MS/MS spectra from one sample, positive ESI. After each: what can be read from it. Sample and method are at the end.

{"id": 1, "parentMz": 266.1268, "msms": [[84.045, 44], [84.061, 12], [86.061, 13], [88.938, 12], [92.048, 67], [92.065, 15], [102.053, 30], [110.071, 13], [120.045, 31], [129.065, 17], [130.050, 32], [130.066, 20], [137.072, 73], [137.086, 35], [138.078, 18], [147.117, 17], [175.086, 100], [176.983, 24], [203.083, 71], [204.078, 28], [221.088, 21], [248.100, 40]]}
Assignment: Mass differences fit C6H12O6 to 86.061. Small ions: 102.053 C4H8NO2+, 86.061 C4H8NO+, 84.045 C4H6NO+. Often a marker: 84.045 (glutamate or glutamine fragment); isomers are possible. It comes off at 3.5 min.

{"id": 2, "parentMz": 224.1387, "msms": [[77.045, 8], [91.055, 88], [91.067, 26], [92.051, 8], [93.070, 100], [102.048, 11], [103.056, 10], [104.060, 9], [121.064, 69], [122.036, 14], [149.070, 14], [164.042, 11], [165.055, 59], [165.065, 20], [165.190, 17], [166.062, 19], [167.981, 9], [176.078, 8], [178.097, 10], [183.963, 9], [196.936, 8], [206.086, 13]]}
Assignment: Mass differences fit C2H6O to 178.097. It comes off at 3.5 min.

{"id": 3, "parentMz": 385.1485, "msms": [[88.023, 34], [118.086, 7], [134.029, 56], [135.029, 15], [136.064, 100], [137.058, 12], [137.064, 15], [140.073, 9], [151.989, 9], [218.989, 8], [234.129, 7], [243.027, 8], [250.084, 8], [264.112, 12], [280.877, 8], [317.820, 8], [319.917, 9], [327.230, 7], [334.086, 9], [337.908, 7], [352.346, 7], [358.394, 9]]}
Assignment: Small ions: 140.073 C7H10NO2+, 118.086 C5H12NO2+. It comes off at 3.9 min.
